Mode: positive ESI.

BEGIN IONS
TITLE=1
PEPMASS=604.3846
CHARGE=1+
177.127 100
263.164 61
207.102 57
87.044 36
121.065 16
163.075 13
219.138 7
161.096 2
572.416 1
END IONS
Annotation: [M+NH4]+ of C34H50O8, probably Cc1cc(CCC(=O)OCCOCCOCCOC(=O)CCc2cc(C)c(O)c(C(C)(C)C)c2)cc(C(C)(C)C)c1O. RT = 11.1 min.
Peaks:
  87.044: C4H7O2+
  121.065: C8H9O+
  163.075: C10H11O2+
  177.127: C12H17O+ from *Cc1cc(C)c(O)c(C(C)(C)C)c1
  207.102: C12H15O3+
  219.138: C14H19O2+ from *C(=O)CCc1cc(C)c(O)c(C(C)(C)C)c1
  263.164: C16H23O3+ from *CCOC(=O)CCc1cc(C)c(O)c(C(C)(C)C)c1
Candidates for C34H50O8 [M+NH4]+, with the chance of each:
  Cc1cc(CCC(=O)OCCOCCOCCOC(=O)CCc2cc(C)c(O)c(C(C)(C)C)c2)cc(C(C)(C)C)c1O, p=0.85
  something else, p=0.15

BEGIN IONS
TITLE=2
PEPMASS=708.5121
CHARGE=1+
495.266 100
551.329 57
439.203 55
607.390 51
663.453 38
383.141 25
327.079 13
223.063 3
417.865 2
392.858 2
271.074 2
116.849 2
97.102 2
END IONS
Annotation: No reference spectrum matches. Formula candidates: C44H71NO4P+ (90% of fragment height). Neutral losses: C2H7N to 663.453. RT = 11.1 min

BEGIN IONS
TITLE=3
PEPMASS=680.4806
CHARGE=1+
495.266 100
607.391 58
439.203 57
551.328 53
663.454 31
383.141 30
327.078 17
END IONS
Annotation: [M+NH4]+ of C42H63O4P, probably Tris(2,4-di-tert-butylphenyl)phosphate, CC(C)(C)c1ccc(OP(=O)(Oc2ccc(C(C)(C)C)cc2C(C)(C)C)Oc2ccc(C(C)(C)C)cc2C(C)(C)C)c(C(C)(C)C)c1. Likely class: Organic phosphoric acids and derivatives. RT = 11.0 min.
Peaks:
  327.078: C18H16O4P+
  383.141: C22H24O4P+
  439.203: C26H32O4P+
  495.266: C30H40O4P+ (C12H27N lost)
  551.328: C34H48O4P+ (C8H19N lost)
  607.391: C38H56O4P+ (C4H11N lost)
  663.454: C42H64O4P+ (NH3 lost)
Candidates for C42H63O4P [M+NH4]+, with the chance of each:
  Tris(2,4-di-tert-butylphenyl)phosphate, CC(C)(C)c1ccc(OP(=O)(Oc2ccc(C(C)(C)C)cc2C(C)(C)C)Oc2ccc(C(C)(C)C)cc2C(C)(C)C)c(C(C)(C)C)c1, p=0.84
  something else, p=0.16

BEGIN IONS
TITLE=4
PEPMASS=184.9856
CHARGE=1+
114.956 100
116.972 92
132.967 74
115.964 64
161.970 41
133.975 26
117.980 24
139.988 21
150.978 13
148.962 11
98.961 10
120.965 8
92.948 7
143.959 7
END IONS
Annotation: Likely inorganic or metal-containing ion. RT = 11.8 min

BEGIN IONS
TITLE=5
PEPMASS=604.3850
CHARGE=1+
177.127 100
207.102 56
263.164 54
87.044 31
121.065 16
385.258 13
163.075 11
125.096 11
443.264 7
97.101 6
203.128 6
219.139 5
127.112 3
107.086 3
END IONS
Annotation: [M+NH4]+ of C34H50O8, probably Cc1cc(CCC(=O)OCCOCCOCCOC(=O)CCc2cc(C)c(O)c(C(C)(C)C)c2)cc(C(C)(C)C)c1O. Likely class: Benzene and substituted derivatives. RT = 11.2 min.
Peaks:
  87.044: C4H7O2+
  97.101: C7H13+
  121.065: C8H9O+
  125.096: C8H13O+
  163.075: C10H11O2+
  177.127: C12H17O+ from *Cc1cc(C)c(O)c(C(C)(C)C)c1
  203.128: C10H19O4+
  207.102: C12H15O3+
  219.139: C14H19O2+ from *C(=O)CCc1cc(C)c(O)c(C(C)(C)C)c1
  263.164: C16H23O3+ from *CCOC(=O)CCc1cc(C)c(O)c(C(C)(C)C)c1
  385.258: C21H37O6+
  443.264: C23H39O8+ (C11H15N lost)
Candidates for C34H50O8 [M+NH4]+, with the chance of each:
  Cc1cc(CCC(=O)OCCOCCOCCOC(=O)CCc2cc(C)c(O)c(C(C)(C)C)c2)cc(C(C)(C)C)c1O, p=0.83
  something else, p=0.17

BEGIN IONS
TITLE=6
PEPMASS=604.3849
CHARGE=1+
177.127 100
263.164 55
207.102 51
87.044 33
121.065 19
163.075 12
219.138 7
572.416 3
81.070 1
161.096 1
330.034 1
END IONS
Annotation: [M+NH4]+ of C34H50O8, probably Cc1cc(CCC(=O)OCCOCCOCCOC(=O)CCc2cc(C)c(O)c(C(C)(C)C)c2)cc(C(C)(C)C)c1O. Likely class: Benzene and substituted derivatives. RT = 11.6 min.
Peaks:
  87.044: C4H7O2+
  121.065: C8H9O+
  163.075: C10H11O2+
  177.127: C12H17O+ from *Cc1cc(C)c(O)c(C(C)(C)C)c1
  207.102: C12H15O3+
  219.138: C14H19O2+ from *C(=O)CCc1cc(C)c(O)c(C(C)(C)C)c1
  263.164: C16H23O3+ from *CCOC(=O)CCc1cc(C)c(O)c(C(C)(C)C)c1
Candidates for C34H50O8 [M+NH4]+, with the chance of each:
  Cc1cc(CCC(=O)OCCOCCOCCOC(=O)CCc2cc(C)c(O)c(C(C)(C)C)c2)cc(C(C)(C)C)c1O, p=0.85
  something else, p=0.15

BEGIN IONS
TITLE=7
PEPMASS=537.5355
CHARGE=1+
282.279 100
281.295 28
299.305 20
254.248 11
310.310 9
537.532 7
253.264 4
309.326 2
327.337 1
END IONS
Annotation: Tentatively N-[2-(hexadecanoylamino)ethyl]hexadecanamide, CCCCCCCCCCCCCCCC(=O)NCCNC(=O)CCCCCCCCCCCCCCC or a related isomer (C34H68N2O2, [M+H]+). RT = 11.3 min.
Peaks:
  254.248: C16H32NO+
  281.295: C18H37N2+
  282.279: C18H36NO+
  299.305: C18H39N2O+
  310.310: C20H40NO+
  537.532: C34H69N2O2+ (precursor)
Candidates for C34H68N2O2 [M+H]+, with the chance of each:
  N-[2-(hexadecanoylamino)ethyl]hexadecanamide, CCCCCCCCCCCCCCCC(=O)NCCNC(=O)CCCCCCCCCCCCCCC, p=0.57
  CCCCCCCCCCCCCCCCCC(=O)NCCNC(=O)CCCCCCCCCCCCC (in silico), p=0.04
  something else, p=0.39

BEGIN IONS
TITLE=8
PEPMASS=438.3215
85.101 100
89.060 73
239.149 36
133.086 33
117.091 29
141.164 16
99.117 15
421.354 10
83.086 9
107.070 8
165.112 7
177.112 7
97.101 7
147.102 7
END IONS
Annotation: Ion formula probably C25H44NO5+. This scan alone may not settle the call. RT = 11.1 min.
Peaks:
  83.086: C6H11+
  85.101: C6H13+
  97.101: C7H13+
  99.117: C7H15+
  107.070: C4H11O3+
  117.091: C6H13O2+
  141.164: C10H21+
  147.102: C7H15O3+
  165.112: C7H17O4+

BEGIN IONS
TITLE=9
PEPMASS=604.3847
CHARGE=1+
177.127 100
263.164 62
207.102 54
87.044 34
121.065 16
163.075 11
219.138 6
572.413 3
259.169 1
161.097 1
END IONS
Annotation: [M+NH4]+ of C34H50O8, probably Cc1cc(CCC(=O)OCCOCCOCCOC(=O)CCc2cc(C)c(O)c(C(C)(C)C)c2)cc(C(C)(C)C)c1O. RT = 11.3 min.
Peaks:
  87.044: C4H7O2+
  121.065: C8H9O+
  163.075: C10H11O2+
  177.127: C12H17O+ from *Cc1cc(C)c(O)c(C(C)(C)C)c1
  207.102: C12H15O3+
  219.138: C14H19O2+ from *C(=O)CCc1cc(C)c(O)c(C(C)(C)C)c1
  263.164: C16H23O3+ from *CCOC(=O)CCc1cc(C)c(O)c(C(C)(C)C)c1
Candidates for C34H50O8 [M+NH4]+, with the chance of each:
  Cc1cc(CCC(=O)OCCOCCOCCOC(=O)CCc2cc(C)c(O)c(C(C)(C)C)c2)cc(C(C)(C)C)c1O, p=0.85
  something else, p=0.15

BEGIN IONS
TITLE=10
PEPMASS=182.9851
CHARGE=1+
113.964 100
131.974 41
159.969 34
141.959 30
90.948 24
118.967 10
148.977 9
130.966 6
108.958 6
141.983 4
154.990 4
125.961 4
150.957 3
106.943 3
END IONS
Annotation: Likely iron adduct ion: FeC5H7N2O2+. RT = 11.4 min

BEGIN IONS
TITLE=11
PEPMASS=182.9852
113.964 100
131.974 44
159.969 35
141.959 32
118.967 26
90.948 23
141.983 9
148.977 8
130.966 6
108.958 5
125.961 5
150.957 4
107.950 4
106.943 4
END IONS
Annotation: Likely iron adduct ion: FeC5H7N2O2+. RT = 11.8 min

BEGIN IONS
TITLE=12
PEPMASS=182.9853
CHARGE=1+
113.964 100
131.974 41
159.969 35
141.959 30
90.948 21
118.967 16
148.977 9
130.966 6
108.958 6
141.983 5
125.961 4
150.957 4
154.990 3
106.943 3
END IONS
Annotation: Likely iron adduct ion: FeC5H7N2O2+. RT = 11.6 min

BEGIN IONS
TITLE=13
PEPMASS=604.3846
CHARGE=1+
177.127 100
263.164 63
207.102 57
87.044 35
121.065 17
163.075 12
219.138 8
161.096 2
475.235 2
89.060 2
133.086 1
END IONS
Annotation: [M+NH4]+ of C34H50O8, probably Cc1cc(CCC(=O)OCCOCCOCCOC(=O)CCc2cc(C)c(O)c(C(C)(C)C)c2)cc(C(C)(C)C)c1O. RT = 10.8 min.
Peaks:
  87.044: C4H7O2+
  121.065: C8H9O+
  163.075: C10H11O2+
  177.127: C12H17O+ from *Cc1cc(C)c(O)c(C(C)(C)C)c1
  207.102: C12H15O3+
  219.138: C14H19O2+ from *C(=O)CCc1cc(C)c(O)c(C(C)(C)C)c1
  263.164: C16H23O3+ from *CCOC(=O)CCc1cc(C)c(O)c(C(C)(C)C)c1
Candidates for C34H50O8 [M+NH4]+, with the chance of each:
  Cc1cc(CCC(=O)OCCOCCOCCOC(=O)CCc2cc(C)c(O)c(C(C)(C)C)c2)cc(C(C)(C)C)c1O, p=0.85
  something else, p=0.15

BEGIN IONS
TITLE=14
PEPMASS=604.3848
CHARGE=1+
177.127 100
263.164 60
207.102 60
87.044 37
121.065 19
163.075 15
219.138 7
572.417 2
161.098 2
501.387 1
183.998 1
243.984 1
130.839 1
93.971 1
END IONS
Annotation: [M+NH4]+ of C34H50O8, probably Cc1cc(CCC(=O)OCCOCCOCCOC(=O)CCc2cc(C)c(O)c(C(C)(C)C)c2)cc(C(C)(C)C)c1O. RT = 11.7 min.
Peaks:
  87.044: C4H7O2+
  121.065: C8H9O+
  163.075: C10H11O2+
  177.127: C12H17O+ from *Cc1cc(C)c(O)c(C(C)(C)C)c1
  207.102: C12H15O3+
  219.138: C14H19O2+ from *C(=O)CCc1cc(C)c(O)c(C(C)(C)C)c1
  263.164: C16H23O3+ from *CCOC(=O)CCc1cc(C)c(O)c(C(C)(C)C)c1
Candidates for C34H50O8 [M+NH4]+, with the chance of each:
  Cc1cc(CCC(=O)OCCOCCOCCOC(=O)CCc2cc(C)c(O)c(C(C)(C)C)c2)cc(C(C)(C)C)c1O, p=0.85
  something else, p=0.15

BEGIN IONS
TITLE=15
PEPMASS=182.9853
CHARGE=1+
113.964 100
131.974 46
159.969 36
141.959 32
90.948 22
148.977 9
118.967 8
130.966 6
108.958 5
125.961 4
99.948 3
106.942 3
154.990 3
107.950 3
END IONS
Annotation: Likely iron adduct ion: FeC5H7N2O2+. RT = 11.2 min

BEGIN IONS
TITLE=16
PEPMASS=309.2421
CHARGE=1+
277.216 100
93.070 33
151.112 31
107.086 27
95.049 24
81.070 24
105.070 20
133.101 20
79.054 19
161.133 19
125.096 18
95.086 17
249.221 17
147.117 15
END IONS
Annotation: Probably FA 18:3;O methyl ester, C19H32O3, as [M+H]+. RT = 11.0 min.
Peaks:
  79.054: C6H7+
  81.070: C6H9+
  93.070: C7H9+
  95.049: C6H7O+
  95.086: C7H11+
  105.070: C8H9+
  107.086: C8H11+
  125.096: C8H13O+ (C11H20O2 lost)
  133.101: C10H13+ (C9H20O3 lost)
  147.117: C11H15+ (C8H18O3 lost)
  151.112: C10H15O+ (C9H18O2 lost)
  161.133: C12H17+ (C7H16O3 lost)
  249.221: C17H29O+ (C2H4O2 lost)
  277.216: C18H29O2+ (CH4O lost)

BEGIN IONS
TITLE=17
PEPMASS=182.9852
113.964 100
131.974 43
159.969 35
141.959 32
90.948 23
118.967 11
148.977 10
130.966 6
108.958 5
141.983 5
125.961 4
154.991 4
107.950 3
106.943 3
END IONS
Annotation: Likely iron adduct ion: FeC5H7N2O2+. RT = 11.5 min

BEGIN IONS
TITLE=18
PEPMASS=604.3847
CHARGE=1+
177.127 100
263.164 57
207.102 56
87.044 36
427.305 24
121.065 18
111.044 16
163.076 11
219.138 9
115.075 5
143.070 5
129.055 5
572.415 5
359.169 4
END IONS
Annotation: [M+NH4]+ of C34H50O8, probably Cc1cc(CCC(=O)OCCOCCOCCOC(=O)CCc2cc(C)c(O)c(C(C)(C)C)c2)cc(C(C)(C)C)c1O. Likely class: Benzene and substituted derivatives. RT = 11.5 min.
Peaks:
  87.044: C4H7O2+
  111.044: C6H7O2+
  115.075: C6H11O2+
  121.065: C8H9O+
  129.055: C6H9O3+
  143.070: C7H11O3+
  163.076: C10H11O2+
  177.127: C12H17O+ from *Cc1cc(C)c(O)c(C(C)(C)C)c1
  207.102: C12H15O3+
  219.138: C14H19O2+ from *C(=O)CCc1cc(C)c(O)c(C(C)(C)C)c1
  263.164: C16H23O3+ from *CCOC(=O)CCc1cc(C)c(O)c(C(C)(C)C)c1
  359.169: C17H27O8+
  427.305: C24H43O6+ (C10H11NO2 lost)
Candidates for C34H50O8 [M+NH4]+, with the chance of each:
  Cc1cc(CCC(=O)OCCOCCOCCOC(=O)CCc2cc(C)c(O)c(C(C)(C)C)c2)cc(C(C)(C)C)c1O, p=0.82
  something else, p=0.18

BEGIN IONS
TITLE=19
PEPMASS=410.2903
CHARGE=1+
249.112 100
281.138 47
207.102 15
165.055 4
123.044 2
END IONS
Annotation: Ion formula probably C23H40NO5+. Another ion of the same compound would help confirm this. Much of the strong signal is not assigned to this ion. RT = 11.1 min

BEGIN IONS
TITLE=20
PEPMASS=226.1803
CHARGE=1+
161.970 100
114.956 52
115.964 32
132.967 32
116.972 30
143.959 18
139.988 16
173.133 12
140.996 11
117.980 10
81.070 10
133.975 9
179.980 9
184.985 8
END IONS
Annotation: Ion formula probably C13H24NO2+. This scan alone may not settle the call. Much of the strong signal is not assigned to this ion. RT = 11.4 min

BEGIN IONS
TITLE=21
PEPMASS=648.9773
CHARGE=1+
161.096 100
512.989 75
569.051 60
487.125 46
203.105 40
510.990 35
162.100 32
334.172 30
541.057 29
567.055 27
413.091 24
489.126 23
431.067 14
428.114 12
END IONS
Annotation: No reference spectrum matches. No confident formula. RT = 11.4 min

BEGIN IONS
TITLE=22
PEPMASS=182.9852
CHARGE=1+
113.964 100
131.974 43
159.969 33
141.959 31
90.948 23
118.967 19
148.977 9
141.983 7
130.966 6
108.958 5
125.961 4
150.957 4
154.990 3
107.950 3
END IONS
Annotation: Likely iron adduct ion: FeC5H7N2O2+. RT = 11.7 min

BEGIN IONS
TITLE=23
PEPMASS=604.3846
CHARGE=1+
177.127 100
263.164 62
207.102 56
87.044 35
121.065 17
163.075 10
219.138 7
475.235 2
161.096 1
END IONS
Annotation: [M+NH4]+ of C34H50O8, probably Cc1cc(CCC(=O)OCCOCCOCCOC(=O)CCc2cc(C)c(O)c(C(C)(C)C)c2)cc(C(C)(C)C)c1O. Likely class: Benzene and substituted derivatives. RT = 11.0 min.
Peaks:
  87.044: C4H7O2+
  121.065: C8H9O+
  163.075: C10H11O2+
  177.127: C12H17O+ from *Cc1cc(C)c(O)c(C(C)(C)C)c1
  207.102: C12H15O3+
  219.138: C14H19O2+ from *C(=O)CCc1cc(C)c(O)c(C(C)(C)C)c1
  263.164: C16H23O3+ from *CCOC(=O)CCc1cc(C)c(O)c(C(C)(C)C)c1
Candidates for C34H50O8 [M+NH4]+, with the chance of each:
  Cc1cc(CCC(=O)OCCOCCOCCOC(=O)CCc2cc(C)c(O)c(C(C)(C)C)c2)cc(C(C)(C)C)c1O, p=0.85
  something else, p=0.15

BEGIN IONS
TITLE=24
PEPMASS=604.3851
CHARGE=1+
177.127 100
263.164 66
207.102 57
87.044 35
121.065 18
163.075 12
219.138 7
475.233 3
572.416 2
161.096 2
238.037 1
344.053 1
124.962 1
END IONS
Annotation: [M+NH4]+ of C34H50O8, probably Cc1cc(CCC(=O)OCCOCCOCCOC(=O)CCc2cc(C)c(O)c(C(C)(C)C)c2)cc(C(C)(C)C)c1O. RT = 11.6 min.
Peaks:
  87.044: C4H7O2+
  121.065: C8H9O+
  163.075: C10H11O2+
  177.127: C12H17O+ from *Cc1cc(C)c(O)c(C(C)(C)C)c1
  207.102: C12H15O3+
  219.138: C14H19O2+ from *C(=O)CCc1cc(C)c(O)c(C(C)(C)C)c1
  263.164: C16H23O3+ from *CCOC(=O)CCc1cc(C)c(O)c(C(C)(C)C)c1
Candidates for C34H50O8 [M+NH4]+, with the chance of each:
  Cc1cc(CCC(=O)OCCOCCOCCOC(=O)CCc2cc(C)c(O)c(C(C)(C)C)c2)cc(C(C)(C)C)c1O, p=0.85
  something else, p=0.15

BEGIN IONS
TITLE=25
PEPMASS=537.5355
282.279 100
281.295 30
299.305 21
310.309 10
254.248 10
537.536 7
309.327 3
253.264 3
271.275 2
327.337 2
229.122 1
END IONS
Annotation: Tentatively N-[2-(hexadecanoylamino)ethyl]hexadecanamide, CCCCCCCCCCCCCCCC(=O)NCCNC(=O)CCCCCCCCCCCCCCC or a related isomer (C34H68N2O2, [M+H]+). RT = 11.2 min.
Peaks:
  254.248: C16H32NO+
  281.295: C18H37N2+
  282.279: C18H36NO+
  299.305: C18H39N2O+
  310.309: C20H40NO+
  537.536: C34H69N2O2+ (precursor)
Candidates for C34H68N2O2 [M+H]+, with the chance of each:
  N-[2-(hexadecanoylamino)ethyl]hexadecanamide, CCCCCCCCCCCCCCCC(=O)NCCNC(=O)CCCCCCCCCCCCCCC, p=0.57
  CCCCCCCCCCCCCCCCCC(=O)NCCNC(=O)CCCCCCCCCCCCC (in silico), p=0.04
  something else, p=0.39

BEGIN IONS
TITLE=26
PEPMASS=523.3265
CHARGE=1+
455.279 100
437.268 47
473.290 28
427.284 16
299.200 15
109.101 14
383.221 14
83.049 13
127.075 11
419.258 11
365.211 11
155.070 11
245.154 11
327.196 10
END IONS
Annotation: C29H47O8+; most likely C29H46O8 as [M+H]+. No structure assigned. RT = 11.1 min.
Peaks:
  83.049: C5H7O+
  109.101: C8H13+
  127.075: C7H11O2+
  155.070: C8H11O3+
  245.154: C16H21O2+
  299.200: C20H27O2+
  419.258: C28H35O3+ (CH12O5 lost)
  427.284: C27H39O4+ (C2H8O4 lost)
  437.268: C28H37O4+ (CH10O4 lost)
  455.279: C28H39O5+ (CH8O3 lost)
  473.290: C28H41O6+ (CH6O2 lost)

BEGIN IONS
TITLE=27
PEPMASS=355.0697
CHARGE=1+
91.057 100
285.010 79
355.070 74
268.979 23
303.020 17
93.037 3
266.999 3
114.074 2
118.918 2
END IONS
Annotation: Likely siloxane background ion. RT = 11.5 min

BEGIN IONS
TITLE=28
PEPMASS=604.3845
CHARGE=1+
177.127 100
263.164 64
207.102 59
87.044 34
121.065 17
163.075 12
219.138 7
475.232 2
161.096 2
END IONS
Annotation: [M+NH4]+ of C34H50O8, probably Cc1cc(CCC(=O)OCCOCCOCCOC(=O)CCc2cc(C)c(O)c(C(C)(C)C)c2)cc(C(C)(C)C)c1O. RT = 10.6 min.
Peaks:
  87.044: C4H7O2+
  121.065: C8H9O+
  163.075: C10H11O2+
  177.127: C12H17O+ from *Cc1cc(C)c(O)c(C(C)(C)C)c1
  207.102: C12H15O3+
  219.138: C14H19O2+ from *C(=O)CCc1cc(C)c(O)c(C(C)(C)C)c1
  263.164: C16H23O3+ from *CCOC(=O)CCc1cc(C)c(O)c(C(C)(C)C)c1
Candidates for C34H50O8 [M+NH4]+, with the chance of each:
  Cc1cc(CCC(=O)OCCOCCOCCOC(=O)CCc2cc(C)c(O)c(C(C)(C)C)c2)cc(C(C)(C)C)c1O, p=0.85
  something else, p=0.15

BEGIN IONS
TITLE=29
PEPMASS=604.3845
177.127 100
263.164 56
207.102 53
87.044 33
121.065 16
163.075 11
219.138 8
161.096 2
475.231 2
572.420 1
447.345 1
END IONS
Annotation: [M+NH4]+ of C34H50O8, probably Cc1cc(CCC(=O)OCCOCCOCCOC(=O)CCc2cc(C)c(O)c(C(C)(C)C)c2)cc(C(C)(C)C)c1O. RT = 11.4 min.
Peaks:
  87.044: C4H7O2+
  121.065: C8H9O+
  163.075: C10H11O2+
  177.127: C12H17O+ from *Cc1cc(C)c(O)c(C(C)(C)C)c1
  207.102: C12H15O3+
  219.138: C14H19O2+ from *C(=O)CCc1cc(C)c(O)c(C(C)(C)C)c1
  263.164: C16H23O3+ from *CCOC(=O)CCc1cc(C)c(O)c(C(C)(C)C)c1
Candidates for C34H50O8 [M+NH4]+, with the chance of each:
  Cc1cc(CCC(=O)OCCOCCOCCOC(=O)CCc2cc(C)c(O)c(C(C)(C)C)c2)cc(C(C)(C)C)c1O, p=0.85
  something else, p=0.15

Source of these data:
Source given for the study: environmental samples
MS platform: Q Exactive
Material: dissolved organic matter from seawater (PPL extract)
Extract: solid phase extraction (PPL), methanol
Method: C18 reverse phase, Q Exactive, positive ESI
Study: Lab ETNP 2017 and 2018
